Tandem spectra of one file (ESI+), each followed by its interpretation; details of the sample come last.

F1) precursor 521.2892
major (above 15% of base peak): 107.0485 [C7H7O+], 177.1264 [C12H17O+], 293.1531 [C20H21O2+], 309.1448, 521.2858 [C32H41O6+ (precursor)]
minor (below 15%): 83.0858 [C6H11+], 145.0991, 149.0955 [C10H13O+], 178.1294, 185.0943 [C13H13O+], 211.1123, 215.1074, 223.1081, 251.1434, 253.1187, 253.1509, 263.1443, 267.1356, 267.1789 [C12H27O6+], 279.1370 [C19H19O2+], 280.1461, 281.1531 [C19H21O2+], 291.1373 [C20H19O2+], 292.1454, 295.1660, 299.1573, 310.1563, 327.1591
Assignment: Ion formula probably C32H41O6+. Confidence 0.54. Elutes at 10.6 min.

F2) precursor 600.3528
major (above 15% of base peak): 151.1109 [C10H15O+], 277.1572 [C20H21O+], 283.1696, 293.1534 [C20H21O2+], 295.1683 [C20H23O2+], 311.1628 [C20H23O3+], 313.1784 [C20H25O3+], 329.1720 [C20H25O4+], 337.1786 [C22H25O3+], 355.1892 [C22H27O4+], 371.1841 [C22H27O5+], 415.2102 [C24H31O6+ loss of C10H19NO2]
minor (below 15%): 121.0999, 171.0792 [C12H11O+], 177.1262 [C12H17O+], 183.1180, 193.0971, 199.1107 [C14H15O+], 223.1110 [C16H15O+], 225.1264 [C16H17O+], 253.1198 [C17H17O2+], 265.1555, 267.1714, 296.1720, 312.1659, 314.1799, 338.1818, 353.1695
Assignment: Ion formula probably C34H50NO8+. Confidence 0.57. Elutes at 10.3 min.

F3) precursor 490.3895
major (above 15% of base peak): 95.0851 [C7H11+], 109.1010 [C8H13+], 121.1012, 123.1160 [C9H15+], 135.1167 [C10H15+], 149.1321 [C11H17+], 163.1473 [C12H19+], 175.1470 [C13H19+], 177.1627 [C13H21+], 187.1473 [C14H19+], 243.1750, 281.2248, 287.1991 [C19H27O2+], 299.2346 [C21H31O+ loss of C9H21NO3], 333.2393 [C21H33O3+ loss of C9H19NO], 341.2453, 351.3029, 369.3141 [C26H41O+ loss of C4H11NO3], 379.2974 [C27H39O+ loss of C3H13NO3], 397.3075 [C27H41O2+ loss of C3H11NO2], 437.3395 [C30H45O2+ loss of 2 H2O + NH3], 455.3494 [C30H47O3+ loss of H2O + NH3], 473.3606 [C30H49O4+ loss of NH3], 474.3616, 490.3861 [C30H52NO4+ (precursor)]
minor (below 15%): 133.1013, 147.1165 [C11H15+], 215.1790 [C16H23+]
Assignment: Ion C30H52NO4+, likely [M+NH4]+ of C30H48O4; structure open. Confidence 0.83. Elutes at 10.3 min.

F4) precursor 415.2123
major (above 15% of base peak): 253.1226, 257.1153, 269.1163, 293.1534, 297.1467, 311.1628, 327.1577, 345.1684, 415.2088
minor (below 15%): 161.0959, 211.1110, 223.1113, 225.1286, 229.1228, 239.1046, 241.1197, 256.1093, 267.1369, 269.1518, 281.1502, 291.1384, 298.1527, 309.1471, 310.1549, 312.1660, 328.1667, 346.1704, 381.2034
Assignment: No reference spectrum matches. Ranked ion formulas (unconfirmed): C22H28FN4O3+ (score 0.83, explains 97%). The first would be C22H27FN4O3 as [M+H]+. Assuming C22H28FN4O3+: fragment formulas: 345.1684 C21H21N4O+, 327.1577 C21H19N4+, 311.1628 C20H23O3+, 310.1549 C15H21FN3O3+, 309.1471 C20H21O3+, 297.1467 C19H21O3+, 291.1384 C17H20FO3+, 269.1518 C18H21O2+, 269.1163 C17H17O3+, 257.1153 C16H17O3+, 253.1226 C14H18FO3+, 239.1046 C16H15O2+, 229.1228 C12H18FO3+. Elutes at 10.6 min.

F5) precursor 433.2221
major (above 15% of base peak): 159.0790 [C11H11O+], 211.1102 [C15H15O+], 223.1101 [C16H15O+], 225.1285, 253.1216 [C17H17O2+ loss of C7H16O5], 257.1170 [C16H17O3+ loss of C8H16O4], 269.1170 [C17H17O3+ loss of C7H16O4], 269.1539, 271.1300 [C17H19O3+ loss of C7H14O4], 281.1548, 293.1528, 298.1542 [C19H22O3+•], 310.1554 [C20H22O3+•], 311.1620 [C20H23O3+ loss of C4H10O4], 312.1674, 327.1552, 328.1678, 329.1747, 343.2978, 345.1667 [C20H25O5+ loss of C4H8O2], 346.1729, 433.2194 [C24H33O7+ (precursor)]
minor (below 15%): 151.0737 [C9H11O2+], 161.0995, 251.1120 [C10H19O7+ loss of C14H14], 309.1437, 381.2029, 416.3229
Assignment: Ion formula probably C24H33O7+. Confidence 0.81. Elutes at 10.7 min.

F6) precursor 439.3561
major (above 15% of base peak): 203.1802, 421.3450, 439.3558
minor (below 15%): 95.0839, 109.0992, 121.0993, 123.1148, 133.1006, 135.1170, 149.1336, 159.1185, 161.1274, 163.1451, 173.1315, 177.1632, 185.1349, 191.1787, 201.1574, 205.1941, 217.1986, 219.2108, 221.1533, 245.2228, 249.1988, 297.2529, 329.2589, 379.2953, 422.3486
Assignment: Ion formula C30H47O2+; adduct and structure open. Elutes at 11.0 min.

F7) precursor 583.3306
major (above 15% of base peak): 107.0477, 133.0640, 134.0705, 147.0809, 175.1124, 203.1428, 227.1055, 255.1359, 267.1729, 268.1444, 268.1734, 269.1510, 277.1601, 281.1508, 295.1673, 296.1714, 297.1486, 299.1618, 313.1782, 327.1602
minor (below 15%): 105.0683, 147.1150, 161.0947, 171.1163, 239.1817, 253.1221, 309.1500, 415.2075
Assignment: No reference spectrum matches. No confident formula. Fragments with one fitting formula: 171.1163 C13H15+, 134.0705 C7H8N3+. Elutes at 10.1 min.

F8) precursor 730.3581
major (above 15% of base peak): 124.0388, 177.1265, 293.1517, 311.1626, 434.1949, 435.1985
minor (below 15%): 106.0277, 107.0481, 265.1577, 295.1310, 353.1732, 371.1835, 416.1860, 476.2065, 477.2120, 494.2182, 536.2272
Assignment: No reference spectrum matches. Ranked ion formulas (unconfirmed): C37H57NNaO10S+ (score 0.08, explains 100%). Fragments with one fitting formula: 124.0388 C6H6NO2+. Elutes at 10.7 min.

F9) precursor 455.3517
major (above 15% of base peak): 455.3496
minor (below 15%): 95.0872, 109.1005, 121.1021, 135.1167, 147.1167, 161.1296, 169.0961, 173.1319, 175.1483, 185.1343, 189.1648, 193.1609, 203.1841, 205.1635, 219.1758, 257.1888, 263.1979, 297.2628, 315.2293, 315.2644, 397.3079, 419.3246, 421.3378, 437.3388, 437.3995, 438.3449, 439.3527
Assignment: Ion formula C30H47O3+; adduct and structure open. Elutes at 10.4 min.

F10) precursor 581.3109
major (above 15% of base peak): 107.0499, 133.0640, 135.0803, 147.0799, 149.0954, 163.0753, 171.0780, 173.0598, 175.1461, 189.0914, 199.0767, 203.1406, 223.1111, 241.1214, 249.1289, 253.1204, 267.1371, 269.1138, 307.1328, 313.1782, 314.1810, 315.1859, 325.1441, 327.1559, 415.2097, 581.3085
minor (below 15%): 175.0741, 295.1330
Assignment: Ion formula probably C34H45O8+. A better scan would help confirm this. Elutes at 10.8 min.

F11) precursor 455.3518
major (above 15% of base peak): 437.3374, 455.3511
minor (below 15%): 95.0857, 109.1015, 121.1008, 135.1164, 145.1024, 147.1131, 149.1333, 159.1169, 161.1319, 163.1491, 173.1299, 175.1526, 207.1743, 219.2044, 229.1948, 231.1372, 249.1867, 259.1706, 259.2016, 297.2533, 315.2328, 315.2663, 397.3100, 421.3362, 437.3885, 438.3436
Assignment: Ion formula C30H47O3+; adduct and structure open. Elutes at 10.7 min.

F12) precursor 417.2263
major (above 15% of base peak): 159.0812, 253.1226, 293.1507, 311.1628 [C20H23O3+ loss of C4H10O3], 329.1718 [C20H25O4+ loss of C4H8O2]
minor (below 15%): 197.0985, 199.1130, 209.0952 [C15H13O+], 211.1086, 223.1151, 225.1278, 241.1232, 243.1342, 257.1214, 265.1570 [C19H21O+ loss of C5H12O5], 267.1387, 269.1160 [C17H17O3+ loss of C7H16O3], 271.1296, 281.1487, 283.1704, 294.1553, 299.1604, 312.1658, 313.1801, 327.1615, 381.2050 [C24H29O4+ loss of 2 H2O], 399.2143 [C24H31O5+ loss of H2O], 417.2245 [C24H33O6+ (precursor)]
Assignment: Ion C24H33O6+, likely [M+H]+ of C24H32O6; structure open. Class: Prenol lipids. Confidence 0.78. Elutes at 10.2 min.

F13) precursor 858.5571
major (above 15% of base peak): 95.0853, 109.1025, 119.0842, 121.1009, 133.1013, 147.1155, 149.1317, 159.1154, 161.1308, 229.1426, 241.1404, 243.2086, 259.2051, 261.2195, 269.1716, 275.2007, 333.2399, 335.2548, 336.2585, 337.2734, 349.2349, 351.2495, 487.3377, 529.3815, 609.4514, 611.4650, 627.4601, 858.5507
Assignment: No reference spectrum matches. No confident formula. Fragments with one fitting formula: 159.1154 C12H15+, 149.1317 C11H17+, 147.1155 C11H15+, 119.0842 C9H11+, 95.0853 C7H11+. Elutes at 10.3 min.

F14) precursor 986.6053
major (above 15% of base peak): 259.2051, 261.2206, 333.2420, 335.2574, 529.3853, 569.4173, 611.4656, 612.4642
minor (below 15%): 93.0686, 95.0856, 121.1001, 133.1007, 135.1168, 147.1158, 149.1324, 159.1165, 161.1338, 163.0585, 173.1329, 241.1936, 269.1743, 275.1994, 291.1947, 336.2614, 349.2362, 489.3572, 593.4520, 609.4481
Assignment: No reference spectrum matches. No confident formula. Fragments with one fitting formula: 159.1165 C12H15+, 147.1158 C11H15+, 135.1168 C10H15+, 95.0856 C7H11+, 93.0686 C7H9+. Elutes at 10.7 min.

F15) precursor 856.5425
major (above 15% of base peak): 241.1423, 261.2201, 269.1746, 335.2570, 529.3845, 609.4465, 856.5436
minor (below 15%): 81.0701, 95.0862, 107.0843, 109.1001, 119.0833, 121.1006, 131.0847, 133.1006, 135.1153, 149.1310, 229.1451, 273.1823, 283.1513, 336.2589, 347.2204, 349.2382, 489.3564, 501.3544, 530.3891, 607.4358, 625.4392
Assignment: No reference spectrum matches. No confident formula. Fragments with one fitting formula: 149.1310 C11H17+, 135.1153 C10H15+, 131.0847 C10H11+, 109.1001 C8H13+, 107.0843 C8H11+, 81.0701 C6H9+. Elutes at 10.4 min.

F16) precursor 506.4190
major (above 15% of base peak): 95.0847 [C7H11+], 107.0845 [C8H11+], 109.0993, 121.1007, 123.1162 [C9H15+], 133.0987, 135.1158 [C10H15+], 137.1315 [C10H17+], 147.1163 [C11H15+], 149.1319 [C11H17+], 161.1331, 163.1479 [C12H19+], 173.1321 [C13H17+], 175.1486, 177.1619 [C13H21+], 187.1456, 189.1632 [C14H21+], 191.1792 [C14H23+], 201.1623 [C15H21+], 203.1802, 215.1780 [C16H23+], 217.1930 [C16H25+], 229.1932 [C17H25+], 313.2511, 325.2904, 437.3806, 453.3688 [C31H49O2+ loss of 2 H2O + NH3], 471.3737
Assignment: Ion formula probably C31H56NO4+. Confidence 0.51. Elutes at 10.4 min.

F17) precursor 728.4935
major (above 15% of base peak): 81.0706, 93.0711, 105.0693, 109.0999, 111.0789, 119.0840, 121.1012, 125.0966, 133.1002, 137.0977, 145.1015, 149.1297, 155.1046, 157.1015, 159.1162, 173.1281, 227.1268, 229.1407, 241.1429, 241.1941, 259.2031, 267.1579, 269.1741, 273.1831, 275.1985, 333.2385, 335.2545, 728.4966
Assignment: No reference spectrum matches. No confident formula. Fragments with one fitting formula: 159.1162 C12H15+, 109.0999 C8H13+, 105.0693 C8H9+. Elutes at 10.3 min.

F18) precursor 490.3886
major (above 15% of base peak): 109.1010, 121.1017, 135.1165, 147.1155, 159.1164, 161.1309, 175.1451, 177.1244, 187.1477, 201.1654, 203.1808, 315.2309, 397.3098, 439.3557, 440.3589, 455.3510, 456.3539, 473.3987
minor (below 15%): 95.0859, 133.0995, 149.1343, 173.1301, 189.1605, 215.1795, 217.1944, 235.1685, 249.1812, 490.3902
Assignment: Ion formula probably C30H52NO4+. Elutes at 10.9 min.

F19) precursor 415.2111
major (above 15% of base peak): 71.0511, 97.0280 [C5H5O2+], 143.0843 [C11H11+], 171.0798 [C12H11O+], 172.0861, 173.0948 [C12H13O+], 177.0903 [C11H13O2+], 211.1109 [C15H15O+], 213.0886, 213.1267 [C15H17O+], 215.1058 [C14H15O2+], 216.1139 [C14H16O2+•], 229.1228, 241.1220 [C16H17O2+ loss of C8H14O4], 243.1403, 257.1180, 269.1154 [C17H17O3+ loss of C7H14O3], 281.1587, 285.1488, 309.1450, 311.1629 [C20H23O3+ loss of C4H8O3], 327.1584 [C20H23O4+ loss of C4H8O2], 345.1676 [C20H25O5+ loss of C4H6O], 397.3072, 415.2086 [C24H31O6+ (precursor)]
minor (below 15%): 195.1170, 200.0820 [C13H12O2+•], 253.1225
Assignment: Ion formula probably C24H31O6+. Confidence 0.72. Elutes at 10.4 min.

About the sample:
Source: Euphorbia amygdaloides
Instrument: Maxis II q-TOF
Study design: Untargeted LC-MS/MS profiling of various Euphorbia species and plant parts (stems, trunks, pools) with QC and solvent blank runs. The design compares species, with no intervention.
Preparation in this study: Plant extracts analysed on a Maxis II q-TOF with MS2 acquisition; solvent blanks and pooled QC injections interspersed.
Dataset: Various plant parts
Keywords: Euphorbia, LC-MS
